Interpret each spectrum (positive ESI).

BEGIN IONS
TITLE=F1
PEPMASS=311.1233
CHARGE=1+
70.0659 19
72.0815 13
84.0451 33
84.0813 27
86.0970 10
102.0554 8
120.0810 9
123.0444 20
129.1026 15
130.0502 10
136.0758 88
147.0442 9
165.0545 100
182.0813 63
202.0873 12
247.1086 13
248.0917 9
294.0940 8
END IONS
[M+H]+ of C14H18N2O6; probably alpha-Glutamyl-Tyrosine, NC(CCC(=O)O)C(=O)NC(Cc1ccc(O)cc1)C(=O)O or a near isomer. Class: Carboxylic acids and derivatives. Estimated probability 0.87. Retention time: 30 s.
Chance of each structure for C14H18N2O6 [M+H]+: alpha-Glutamyl-Tyrosine, NC(CCC(=O)O)C(=O)NC(Cc1ccc(O)cc1)C(=O)O: 0.87; none of these: 0.13
Fragment ions: 248.0917 C13H14NO4+; 247.1086 C13H15N2O3+; 202.0873 C12H12NO2+; 182.0813 C9H12NO3+; 165.0545 C9H9O3+; 147.0442 C9H7O2+; 136.0758 C8H10NO+; 130.0502 C5H8NO3+; 129.1026 C6H13N2O+; 123.0444 C7H7O2+; 120.0810 C8H10N+; 102.0554 C4H8NO2+; 86.0970 C5H12N+; 84.0813 C5H10N+; 84.0451 C4H6NO+; 72.0815 C4H10N+; 70.0659 C4H8N+

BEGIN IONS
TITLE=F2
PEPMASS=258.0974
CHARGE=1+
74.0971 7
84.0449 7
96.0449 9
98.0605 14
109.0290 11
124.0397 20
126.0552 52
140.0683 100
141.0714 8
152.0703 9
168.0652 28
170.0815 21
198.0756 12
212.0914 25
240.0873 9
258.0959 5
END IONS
The ion is C11H16NO6+. Estimated probability 0.99. Retention time: 167 s.
Fragment ions: 258.0959 precursor; 240.0873 C11H14NO5+; 212.0914 C10H14NO4+; 198.0756 C9H12NO4+; 170.0815 C8H12NO3+; 168.0652 C8H10NO3+; 152.0703 C8H10NO2+; 126.0552 C6H8NO2+; 124.0397 C6H6NO2+; 109.0290 C6H5O2+; 98.0605 C5H8NO+; 96.0449 C5H6NO+; 84.0449 C4H6NO+; 74.0971 C4H12N+

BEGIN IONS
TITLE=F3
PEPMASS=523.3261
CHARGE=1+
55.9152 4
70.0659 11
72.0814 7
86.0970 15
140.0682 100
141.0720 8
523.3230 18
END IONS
By mass alone: 86.0970 C5H12N+, 72.0814 C4H10N+. Often a marker: 86.0970 (leucine or isoleucine immonium); isomers are possible. Retention time: 178 s.

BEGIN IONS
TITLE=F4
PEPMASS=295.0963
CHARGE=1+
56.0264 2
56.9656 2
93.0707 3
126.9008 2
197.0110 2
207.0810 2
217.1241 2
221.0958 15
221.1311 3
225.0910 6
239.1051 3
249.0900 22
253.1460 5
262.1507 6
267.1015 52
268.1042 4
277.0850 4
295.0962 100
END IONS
The ion is C18H15O4+. This scan alone may not settle the call. Estimated probability 0.98. Retention time: 204 s.
Fragment ions: 295.0962 precursor; 267.1015 C17H15O3+; 225.0910 C15H13O2+; 221.0958 C16H13O+; 207.0810 C15H11O+; 93.0707 C7H9+

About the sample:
Organism or sample type: Rattus norvegicus
Acquired on: Q Exactive
Preparation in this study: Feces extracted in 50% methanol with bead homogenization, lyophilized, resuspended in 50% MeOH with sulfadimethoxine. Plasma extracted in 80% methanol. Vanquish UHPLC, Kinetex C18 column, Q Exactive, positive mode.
Material: feces
Extract: methanol-water methanol-water (1:1)
Sleep: ad libitum
Time: time point 4
Method: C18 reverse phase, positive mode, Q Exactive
Latitude and longitude as deposited: 42.06 N, 87.67 W
Strain: Sprague Dawley
Treatment: control diet
Study: ONR Primary - Stool and Plasma
